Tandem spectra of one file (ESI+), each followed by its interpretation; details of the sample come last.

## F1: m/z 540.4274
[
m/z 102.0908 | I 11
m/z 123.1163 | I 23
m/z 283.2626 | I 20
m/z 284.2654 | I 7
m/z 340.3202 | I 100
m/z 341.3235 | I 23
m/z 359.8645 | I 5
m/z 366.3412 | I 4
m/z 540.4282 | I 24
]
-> Ion C31H58NO6+, likely [M+H]+ of C31H57NO6; structure open. Likely class: Fatty Acyls. RT 7.3 min.
Peak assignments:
  m/z 540.4282 precursor
  m/z 340.3202 C21H42NO2+
  m/z 283.2626 C18H35O2+
  m/z 123.1163 C9H15+
  m/z 102.0908 C5H12NO+
Structure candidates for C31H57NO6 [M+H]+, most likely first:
  CCCCCCCCCCCCCCCC(=O)OCCN1C(C)(C)CC(OC(=O)CCC(=O)O)CC1(C)C (in silico) (23%)
  other (77%)

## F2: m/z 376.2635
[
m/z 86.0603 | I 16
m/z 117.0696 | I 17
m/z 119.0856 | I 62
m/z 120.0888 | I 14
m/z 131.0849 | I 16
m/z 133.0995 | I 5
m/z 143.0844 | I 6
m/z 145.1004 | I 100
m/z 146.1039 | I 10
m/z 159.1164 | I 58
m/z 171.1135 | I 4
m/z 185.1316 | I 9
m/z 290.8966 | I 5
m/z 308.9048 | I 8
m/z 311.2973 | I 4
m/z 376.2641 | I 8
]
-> Ion C26H34NO+, likely [M+H]+ of C26H33NO; structure open. RT 7.5 min.
Peak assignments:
  m/z 376.2641 precursor
  m/z 185.1316 C14H17+
  m/z 159.1164 C12H15+
  m/z 145.1004 C11H13+
  m/z 143.0844 C11H11+
  m/z 131.0849 C10H11+
  m/z 119.0856 C9H11+
  m/z 117.0696 C9H9+
  m/z 86.0603 C4H8NO+

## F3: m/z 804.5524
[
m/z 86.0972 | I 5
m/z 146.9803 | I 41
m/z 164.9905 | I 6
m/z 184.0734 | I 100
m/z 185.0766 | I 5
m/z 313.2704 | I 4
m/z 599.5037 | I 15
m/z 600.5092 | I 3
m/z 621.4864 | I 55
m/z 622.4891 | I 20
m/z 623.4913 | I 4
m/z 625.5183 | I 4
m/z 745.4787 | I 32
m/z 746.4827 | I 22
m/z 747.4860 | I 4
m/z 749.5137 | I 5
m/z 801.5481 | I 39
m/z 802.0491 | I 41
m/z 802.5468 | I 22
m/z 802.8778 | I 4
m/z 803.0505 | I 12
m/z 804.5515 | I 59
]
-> Likely the lipid PC 38:7 (C46H78NO8P, [M+H]+). RT 9.2 min.
Peak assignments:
  m/z 804.5515 precursor
  m/z 749.5137 C43H74O8P+
  m/z 746.4827 C43H71O8P+•
  m/z 745.4787 C43H70O8P+
  m/z 599.5037 C39H67O4+
  m/z 184.0734 C5H15NO4P+
  m/z 86.0972 C5H12N+

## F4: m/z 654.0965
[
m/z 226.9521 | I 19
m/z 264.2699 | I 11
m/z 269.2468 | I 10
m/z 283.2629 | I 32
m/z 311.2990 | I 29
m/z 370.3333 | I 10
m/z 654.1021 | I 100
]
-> Likely inorganic or metal-containing ion. This scan alone may not settle the call. RT 9.5 min.

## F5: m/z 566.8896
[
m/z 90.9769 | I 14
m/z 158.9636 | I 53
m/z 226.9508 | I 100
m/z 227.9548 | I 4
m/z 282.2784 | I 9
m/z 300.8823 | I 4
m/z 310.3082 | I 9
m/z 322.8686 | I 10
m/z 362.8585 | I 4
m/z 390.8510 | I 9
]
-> Likely inorganic or metal-containing ion. RT 9.5 min.

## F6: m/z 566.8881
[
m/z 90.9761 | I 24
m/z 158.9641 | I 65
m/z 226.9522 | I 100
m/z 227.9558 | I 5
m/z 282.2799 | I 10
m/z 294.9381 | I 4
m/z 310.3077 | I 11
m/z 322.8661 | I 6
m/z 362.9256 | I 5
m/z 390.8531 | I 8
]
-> Likely inorganic or metal-containing ion. RT 9.6 min.

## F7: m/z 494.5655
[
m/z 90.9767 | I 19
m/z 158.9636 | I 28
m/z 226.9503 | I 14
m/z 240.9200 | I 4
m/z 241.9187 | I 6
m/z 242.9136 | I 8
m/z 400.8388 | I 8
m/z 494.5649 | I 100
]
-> Ion formula probably C34H72N+. This scan alone may not settle the call. RT 9.7 min.

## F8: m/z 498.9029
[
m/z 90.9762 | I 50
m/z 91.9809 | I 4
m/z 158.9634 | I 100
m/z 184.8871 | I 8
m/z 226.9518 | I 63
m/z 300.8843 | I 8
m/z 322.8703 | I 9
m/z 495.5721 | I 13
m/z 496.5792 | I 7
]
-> Reads as salt cluster ion (C7H3O10F6Na6+). RT 9.7 min.

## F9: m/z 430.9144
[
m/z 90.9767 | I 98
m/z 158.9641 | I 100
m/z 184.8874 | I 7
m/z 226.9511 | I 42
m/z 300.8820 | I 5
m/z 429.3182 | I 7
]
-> Reads as salt cluster ion (C6H6O12Na7+). RT 10.0 min.

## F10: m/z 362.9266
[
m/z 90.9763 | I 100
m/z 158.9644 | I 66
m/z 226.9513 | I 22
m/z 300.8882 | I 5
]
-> Likely inorganic or metal-containing ion. RT 10.1 min.

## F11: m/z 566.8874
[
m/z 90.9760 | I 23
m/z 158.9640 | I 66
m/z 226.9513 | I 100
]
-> Likely inorganic or metal-containing ion. RT 10.2 min.

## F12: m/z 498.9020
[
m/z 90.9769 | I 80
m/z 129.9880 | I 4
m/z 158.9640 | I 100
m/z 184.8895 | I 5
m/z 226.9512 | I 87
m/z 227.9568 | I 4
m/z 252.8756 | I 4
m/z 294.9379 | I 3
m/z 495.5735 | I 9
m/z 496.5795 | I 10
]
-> Reads as salt cluster ion (C7H3O10F6Na6+). RT 10.2 min.

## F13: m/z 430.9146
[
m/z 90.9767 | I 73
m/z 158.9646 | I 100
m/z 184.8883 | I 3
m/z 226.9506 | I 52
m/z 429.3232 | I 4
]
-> Reads as salt cluster ion (C6H6O12Na7+). RT 10.6 min.

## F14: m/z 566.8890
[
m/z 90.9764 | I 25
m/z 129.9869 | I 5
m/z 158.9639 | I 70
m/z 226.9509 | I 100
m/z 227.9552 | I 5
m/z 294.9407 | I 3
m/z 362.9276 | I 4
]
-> Likely inorganic or metal-containing ion. RT 10.7 min.

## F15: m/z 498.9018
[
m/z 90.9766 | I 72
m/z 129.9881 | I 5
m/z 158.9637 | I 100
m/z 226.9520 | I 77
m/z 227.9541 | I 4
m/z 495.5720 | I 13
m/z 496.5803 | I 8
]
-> Reads as salt cluster ion (C7H3O10F6Na6+). RT 10.8 min.

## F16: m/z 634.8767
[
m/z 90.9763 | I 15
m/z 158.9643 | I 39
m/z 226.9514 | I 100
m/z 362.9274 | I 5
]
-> Likely inorganic or metal-containing ion. RT 10.8 min.

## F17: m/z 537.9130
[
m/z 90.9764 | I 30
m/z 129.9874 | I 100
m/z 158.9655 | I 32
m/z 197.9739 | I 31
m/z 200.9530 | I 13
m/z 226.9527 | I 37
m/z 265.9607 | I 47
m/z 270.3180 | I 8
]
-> Likely inorganic or metal-containing ion. RT 11.0 min.

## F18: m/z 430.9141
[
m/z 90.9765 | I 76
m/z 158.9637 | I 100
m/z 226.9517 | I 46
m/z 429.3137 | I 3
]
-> Likely inorganic or metal-containing ion. RT 11.1 min.

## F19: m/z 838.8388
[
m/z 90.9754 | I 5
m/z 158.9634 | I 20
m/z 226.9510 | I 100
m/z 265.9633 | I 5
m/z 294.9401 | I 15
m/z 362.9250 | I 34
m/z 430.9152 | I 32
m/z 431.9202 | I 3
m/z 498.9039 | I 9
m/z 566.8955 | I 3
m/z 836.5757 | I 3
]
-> Reads as salt cluster ion (C12H8O20F6Na11+). RT 11.1 min.

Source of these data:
Sample origin: Mus musculus
Mass spectrometer: impact
Preparation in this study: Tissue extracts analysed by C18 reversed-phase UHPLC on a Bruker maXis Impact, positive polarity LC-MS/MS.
Sample metadata: material: uterus; method: C18 RP-UHPLC positive maXis Impact; treatment: Candida colonization
Tags: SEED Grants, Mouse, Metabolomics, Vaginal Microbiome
